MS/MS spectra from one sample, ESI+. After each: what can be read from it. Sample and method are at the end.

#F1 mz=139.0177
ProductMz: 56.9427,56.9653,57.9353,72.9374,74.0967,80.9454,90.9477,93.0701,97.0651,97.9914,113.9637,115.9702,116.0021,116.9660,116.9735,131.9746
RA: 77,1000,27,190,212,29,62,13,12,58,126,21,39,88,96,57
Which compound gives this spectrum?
Reads as inorganic or metal-containing ion. Confidence 0.80. RT 3.1 min.

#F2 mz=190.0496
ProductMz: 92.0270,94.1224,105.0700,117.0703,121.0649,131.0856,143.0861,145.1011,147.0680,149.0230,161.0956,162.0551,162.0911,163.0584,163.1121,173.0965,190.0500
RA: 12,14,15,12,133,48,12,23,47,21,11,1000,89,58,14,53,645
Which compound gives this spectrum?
[M+H]+ of C10H7NO3; best candidate, uncertain: Kynurenic acid, O=C(O)c1cc(=O)c2ccccc2[nH]1. Likely class: Quinolines and derivatives. Confidence 0.52. RT 3.1 min.
Candidates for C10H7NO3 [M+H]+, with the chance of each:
Kynurenic acid, O=C(O)c1cc(=O)c2ccccc2[nH]1: 0.52
8-hydroxy-2-quinolinecarboxylic acid, O=C(O)c1ccc2cccc(O)c2n1: 0.07
other: 0.41
Peak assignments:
190.0500 C10H8NO3+ (precursor)
162.0551 C9H8NO2+ loss of CO

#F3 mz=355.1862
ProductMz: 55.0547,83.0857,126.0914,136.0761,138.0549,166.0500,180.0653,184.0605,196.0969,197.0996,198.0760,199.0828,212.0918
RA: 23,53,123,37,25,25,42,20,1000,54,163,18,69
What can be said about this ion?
Tentative composition C17H27N2O6+. Another ion of the same compound would help confirm this. Confidence 0.72. RT 3.1 min.
Peak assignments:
212.0918 C10H14NO4+ loss of C7H13NO2
198.0760 C9H12NO4+ loss of C8H15NO2
196.0969 C10H14NO3+ loss of C7H13NO3
180.0653 C9H10NO3+ loss of C8H17NO3
126.0914 C7H12NO+
83.0857 C6H11+

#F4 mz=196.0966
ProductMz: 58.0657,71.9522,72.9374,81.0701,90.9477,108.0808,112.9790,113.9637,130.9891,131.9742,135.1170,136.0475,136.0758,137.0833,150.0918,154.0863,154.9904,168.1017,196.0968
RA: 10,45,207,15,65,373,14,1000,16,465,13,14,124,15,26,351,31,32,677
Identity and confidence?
Tentative composition C10H14NO3+. Much of the strong signal is not assigned to this ion. RT 3.1 min.

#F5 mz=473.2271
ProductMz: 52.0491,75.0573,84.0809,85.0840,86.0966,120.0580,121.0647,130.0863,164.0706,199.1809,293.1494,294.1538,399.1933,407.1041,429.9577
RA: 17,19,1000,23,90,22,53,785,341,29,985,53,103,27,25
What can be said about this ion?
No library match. Ranked ion formulas (unconfirmed): C25H33N2O7+ 0.55. Under C25H33N2O7+: fragments: 399.1933 C22H27N2O5+, 293.1494 C15H21N2O4+, 164.0706 C9H10NO2+, 130.0863 C6H12NO2+, 121.0647 C8H9O+, 86.0966 C5H12N+, 84.0809 C5H10N+. RT 3.1 min.

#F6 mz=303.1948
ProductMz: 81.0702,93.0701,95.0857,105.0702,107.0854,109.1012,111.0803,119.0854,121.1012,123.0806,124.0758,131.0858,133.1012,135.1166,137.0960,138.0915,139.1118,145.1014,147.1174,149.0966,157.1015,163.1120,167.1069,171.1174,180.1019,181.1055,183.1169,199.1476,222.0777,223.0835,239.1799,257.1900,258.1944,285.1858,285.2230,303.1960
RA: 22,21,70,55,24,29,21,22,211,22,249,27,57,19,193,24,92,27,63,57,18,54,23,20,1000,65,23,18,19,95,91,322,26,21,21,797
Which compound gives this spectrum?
The ion is C19H27O3+. RT 3.1 min.

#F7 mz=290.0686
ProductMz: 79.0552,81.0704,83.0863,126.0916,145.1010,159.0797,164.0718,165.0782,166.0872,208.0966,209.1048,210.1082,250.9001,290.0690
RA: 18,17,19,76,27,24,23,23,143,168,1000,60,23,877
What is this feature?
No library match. Ranked ion formulas (unconfirmed): C11H16NO6S+ 0.21. Small ions: 126.0916 C7H12NO+. RT 3.1 min.

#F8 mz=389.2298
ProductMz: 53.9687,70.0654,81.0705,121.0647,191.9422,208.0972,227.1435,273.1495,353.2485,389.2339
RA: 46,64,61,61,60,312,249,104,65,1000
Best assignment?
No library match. No confident formula. Small ions: 121.0647 C8H9O+, 81.0705 C6H9+, 70.0654 C4H8N+. RT 3.1 min.

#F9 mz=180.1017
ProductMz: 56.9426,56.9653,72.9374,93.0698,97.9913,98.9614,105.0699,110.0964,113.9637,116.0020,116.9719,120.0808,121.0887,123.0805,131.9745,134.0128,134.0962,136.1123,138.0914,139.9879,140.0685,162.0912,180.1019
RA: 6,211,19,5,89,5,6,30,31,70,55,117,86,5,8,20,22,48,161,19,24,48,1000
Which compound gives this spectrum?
The ion is C10H14NO2+. This scan alone may not settle the call. Confidence 0.97. RT 3.2 min.
Peak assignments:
180.1019 C10H14NO2+ (precursor)
162.0912 C10H12NO+ loss of H2O
138.0914 C8H12NO+ loss of C2H2O
136.1123 C9H14N+ loss of CO2
134.0962 C9H12N+ loss of CH2O2
121.0887 C8H11N+•
120.0808 C8H10N+ loss of C2H4O2
110.0964 C7H12N+ loss of C3H2O2

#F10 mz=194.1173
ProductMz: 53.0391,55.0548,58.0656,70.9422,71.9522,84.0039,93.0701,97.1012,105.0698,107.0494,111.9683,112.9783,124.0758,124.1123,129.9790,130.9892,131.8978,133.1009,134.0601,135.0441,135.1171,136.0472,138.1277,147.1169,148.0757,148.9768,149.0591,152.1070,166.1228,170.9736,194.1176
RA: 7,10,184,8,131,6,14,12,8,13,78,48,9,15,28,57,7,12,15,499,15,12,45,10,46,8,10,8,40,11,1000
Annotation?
Likely formula C11H16NO2 ([M]+, ion C11H16NO2+). Confidence 0.79. RT 3.2 min.
Candidates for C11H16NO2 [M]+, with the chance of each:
(4-carboxyphenyl)methyl-trimethylazanium, C[N+](C)(C)Cc1ccc(C(=O)O)cc1: 0.48
(3-carboxyphenyl)methyl-trimethylazanium, C[N+](C)(C)Cc1cccc(C(=O)O)c1: 0.03
other: 0.49
Peak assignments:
194.1176 C11H16NO2+ (precursor)
166.1228 C10H16NO+ loss of CO
148.0757 C9H10NO+ loss of C2H6O
138.1277 C9H16N+ loss of C2O2
135.0441 C8H7O2+ loss of C3H9N
58.0656 C3H8N+ loss of C8H8O2

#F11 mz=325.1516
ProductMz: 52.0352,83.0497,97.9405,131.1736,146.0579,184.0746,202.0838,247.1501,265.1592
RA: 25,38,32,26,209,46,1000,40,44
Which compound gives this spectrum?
Likely formula C17H22N2O3 ([M+Na]+, ion C17H22N2NaO3+). Confidence 0.72. RT 3.2 min.
Peak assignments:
202.0838 C10H13NNaO2+ loss of C7H9NO
146.0579 C7H9NNaO+ loss of C10H13NO2

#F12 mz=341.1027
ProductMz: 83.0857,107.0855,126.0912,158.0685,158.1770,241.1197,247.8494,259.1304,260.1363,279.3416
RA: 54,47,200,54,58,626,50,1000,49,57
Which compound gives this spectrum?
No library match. No confident formula. Small ions: 126.0912 C7H12NO+, 83.0857 C6H11+. RT 3.2 min.

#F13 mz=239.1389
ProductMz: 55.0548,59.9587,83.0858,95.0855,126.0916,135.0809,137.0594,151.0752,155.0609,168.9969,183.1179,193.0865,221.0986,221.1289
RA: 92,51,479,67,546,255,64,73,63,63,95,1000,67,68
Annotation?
Likely formula C12H18N2O3 ([M+H]+, ion C12H19N2O3+). This scan alone may not settle the call. Confidence 0.83. RT 3.2 min.
Peak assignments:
221.1289 C12H17N2O2+ loss of H2O
193.0865 C11H13O3+ loss of CH6N2
155.0609 C10H7N2+ loss of C2H12O3
151.0752 C9H11O2+ loss of C3H8N2O
137.0594 C8H9O2+ loss of C4H10N2O
135.0809 C9H11O+ loss of C3H8N2O2
126.0916 C7H12NO+ loss of C5H7NO2
95.0855 C7H11+ loss of C5H8N2O3
83.0858 C6H11+ loss of C6H8N2O3
55.0548 C4H7+ loss of C8H12N2O3

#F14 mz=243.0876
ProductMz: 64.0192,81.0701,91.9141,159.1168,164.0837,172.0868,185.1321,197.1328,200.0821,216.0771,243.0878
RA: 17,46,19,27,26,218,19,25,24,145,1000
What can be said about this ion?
Likely lumichrome, Cc1cc2nc3[nH]c(=O)[nH]c(=O)c3nc2cc1C (C12H10N4O2, [M+H]+). Likely class: Pteridines and derivatives. Confidence 0.89. RT 3.2 min.
Candidates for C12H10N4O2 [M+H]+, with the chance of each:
lumichrome, Cc1cc2nc3[nH]c(=O)[nH]c(=O)c3nc2cc1C: 0.89
other: 0.11
Peak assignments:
243.0878 C12H11N4O2+ (precursor)
216.0771 C11H10N3O2+ loss of HCN
200.0821 C11H10N3O+ loss of HNCO
172.0868 C10H10N3+ loss of C2HNO2
64.0192 C4H2N+ loss of C8H9N3O2

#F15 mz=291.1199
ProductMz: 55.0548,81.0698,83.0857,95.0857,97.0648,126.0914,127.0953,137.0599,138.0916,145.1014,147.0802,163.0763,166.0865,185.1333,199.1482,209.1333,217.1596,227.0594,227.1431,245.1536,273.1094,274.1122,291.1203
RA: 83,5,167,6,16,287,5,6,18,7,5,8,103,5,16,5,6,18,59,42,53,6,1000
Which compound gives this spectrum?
Tentative composition C11H19N2O7+. This spectrum alone may not be enough to confirm it. Confidence 0.57. RT 3.3 min.
Candidates, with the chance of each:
Chrysopine, NC(=O)CCC1NCC2(OCC(O)C(O)C2O)OC1=O as [M+H]+: 0.13
NC(=O)CCC(NCC(=O)C(O)C(O)C(O)CO)C(=O)O as [M+H-H2O]+: 0.12
other: 0.75
Peak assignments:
291.1203 C11H19N2O7+ (precursor)
273.1094 C11H17N2O6+ loss of H2O
166.0865 C9H12NO2+ loss of C2H7NO5
138.0916 C8H12NO+ loss of C3H7NO6
126.0914 C7H12NO+ loss of C4H7NO6
97.0648 C6H9O+ loss of C5H10N2O6
83.0857 C6H11+
55.0548 C4H7+

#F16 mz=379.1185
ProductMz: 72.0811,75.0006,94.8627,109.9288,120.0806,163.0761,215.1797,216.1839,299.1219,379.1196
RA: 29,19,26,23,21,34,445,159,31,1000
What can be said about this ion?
Likely formula C17H24O6S ([M+Na]+, ion C17H24NaO6S+). Another ion of the same compound would help confirm this. Confidence 0.87. RT 3.3 min.
Peak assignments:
379.1196 C17H24NaO6S+ (precursor)
215.1797 C16H23+ loss of CHNaO6S
163.0761 C10H11O2+

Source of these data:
Species: Rattus norvegicus
Instrument: Q Exactive
Preparation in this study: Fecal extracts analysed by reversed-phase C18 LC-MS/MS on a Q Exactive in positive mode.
Setting: chronic disruption of rhythms
Material: feces
Treatment: control diet
Title: ONR Primary - Rat - fecal
